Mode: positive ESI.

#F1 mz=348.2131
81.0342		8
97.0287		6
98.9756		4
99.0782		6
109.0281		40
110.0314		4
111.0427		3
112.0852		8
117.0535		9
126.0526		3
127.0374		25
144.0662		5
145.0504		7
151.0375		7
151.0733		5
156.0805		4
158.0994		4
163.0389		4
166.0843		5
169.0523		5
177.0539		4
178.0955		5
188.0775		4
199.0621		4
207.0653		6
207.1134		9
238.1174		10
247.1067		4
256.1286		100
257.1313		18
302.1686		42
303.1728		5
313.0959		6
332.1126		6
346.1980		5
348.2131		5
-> Mass differences fit C2H6O to 302.1686. Likely formula C15H29N3O6 ([M+H]+, ion C15H30N3O6+). A better scan would help confirm this. (p = 0.89). Elutes at 107 s.

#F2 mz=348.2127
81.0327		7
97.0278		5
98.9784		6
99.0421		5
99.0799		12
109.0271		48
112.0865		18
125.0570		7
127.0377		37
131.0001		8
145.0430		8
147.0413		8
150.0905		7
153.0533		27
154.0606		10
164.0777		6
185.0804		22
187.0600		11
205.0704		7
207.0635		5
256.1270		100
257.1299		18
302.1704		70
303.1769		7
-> Mass differences fit C2H6O to 302.1704. Candidate ion formulas, none certain: C15H30N3O6+, score 0.14. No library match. Elutes at 140 s.

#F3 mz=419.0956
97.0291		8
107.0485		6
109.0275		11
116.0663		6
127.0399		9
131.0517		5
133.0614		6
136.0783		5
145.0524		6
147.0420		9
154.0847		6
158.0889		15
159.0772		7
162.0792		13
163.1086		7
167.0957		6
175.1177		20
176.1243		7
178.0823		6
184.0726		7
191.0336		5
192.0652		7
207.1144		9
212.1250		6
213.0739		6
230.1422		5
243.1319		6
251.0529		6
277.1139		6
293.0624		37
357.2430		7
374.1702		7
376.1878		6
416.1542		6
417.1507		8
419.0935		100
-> Ion formula probably C20H19O10+. A better scan would help confirm this. Elutes at 176 s.

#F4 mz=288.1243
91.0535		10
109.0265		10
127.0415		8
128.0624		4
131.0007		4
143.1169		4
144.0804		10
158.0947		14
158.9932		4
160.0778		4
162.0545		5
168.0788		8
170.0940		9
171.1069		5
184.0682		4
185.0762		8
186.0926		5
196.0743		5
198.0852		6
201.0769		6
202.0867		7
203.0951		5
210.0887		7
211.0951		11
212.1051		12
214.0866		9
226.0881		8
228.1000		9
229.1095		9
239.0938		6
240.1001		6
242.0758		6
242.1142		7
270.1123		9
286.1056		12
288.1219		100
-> Mass differences fit H2O to 270.1123. Likely formula C16H17NO4 ([M+H]+, ion C16H18NO4+). (p = 0.86). Elutes at 120 s.
Possible structures for C16H17NO4 [M+H]+ (probability): Noroxymorphone, O=C1CCC2(O)C3Cc4ccc(O)c5c4C2(CCN3)C1O5: 0.22; flexinine, OC1CC2N3CCC2(c2cc4c(cc2C3)OCO4)C2OC12: 0.04; not listed: 0.74

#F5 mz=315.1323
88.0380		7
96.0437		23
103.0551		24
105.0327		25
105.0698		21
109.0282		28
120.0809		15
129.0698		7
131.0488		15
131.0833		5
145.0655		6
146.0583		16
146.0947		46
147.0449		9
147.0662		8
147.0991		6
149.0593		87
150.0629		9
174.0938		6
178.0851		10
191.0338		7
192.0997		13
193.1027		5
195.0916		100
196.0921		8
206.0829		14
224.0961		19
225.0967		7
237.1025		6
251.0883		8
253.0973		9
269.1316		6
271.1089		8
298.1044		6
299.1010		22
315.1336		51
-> Ion formula probably C17H19N2O4+. (p = 0.51). Elutes at 173 s.

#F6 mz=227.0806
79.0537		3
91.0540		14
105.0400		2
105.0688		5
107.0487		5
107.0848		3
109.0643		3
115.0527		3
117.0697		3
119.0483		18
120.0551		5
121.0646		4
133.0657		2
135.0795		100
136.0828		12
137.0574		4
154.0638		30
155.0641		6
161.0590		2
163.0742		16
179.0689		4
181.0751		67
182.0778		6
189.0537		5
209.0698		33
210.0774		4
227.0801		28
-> Mass differences fit H2O to 209.0698, CH2O2 to 181.0751. Likely formula C13H10N2O2 ([M+H]+, ion C13H11N2O2+). (p = 0.81). Elutes at 187 s.

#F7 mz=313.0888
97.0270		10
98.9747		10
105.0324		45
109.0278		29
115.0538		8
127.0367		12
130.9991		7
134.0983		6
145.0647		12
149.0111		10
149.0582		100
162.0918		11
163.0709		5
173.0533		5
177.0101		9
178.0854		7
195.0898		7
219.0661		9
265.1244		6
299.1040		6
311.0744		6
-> Fragments with one fitting formula: 173.0533 C6H9N2O4+, 115.0538 C9H7+. Formula: undetermined. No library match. Elutes at 145 s.

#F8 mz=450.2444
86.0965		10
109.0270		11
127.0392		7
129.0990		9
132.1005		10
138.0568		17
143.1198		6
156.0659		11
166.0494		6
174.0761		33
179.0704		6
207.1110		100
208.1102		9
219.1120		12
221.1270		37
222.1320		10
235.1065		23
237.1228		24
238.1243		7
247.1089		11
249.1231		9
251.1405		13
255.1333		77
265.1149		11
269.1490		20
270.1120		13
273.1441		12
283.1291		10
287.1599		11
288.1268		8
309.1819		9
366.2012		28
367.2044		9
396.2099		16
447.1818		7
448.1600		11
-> Mass differences fit 3 H2O to 396.2099. Fragments with one fitting formula: 86.0965 C5H12N+. Formula: undetermined. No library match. Elutes at 162 s.

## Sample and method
Source given for the study: food metagenome
MS platform: maXis
Method: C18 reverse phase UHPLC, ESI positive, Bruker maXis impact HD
Setting: liquid
Material: Vinegar
Extract: ethanol-water (9:1)
Food category: food_source_plant
Study: GFOP - Food - Beverage - Data set 1
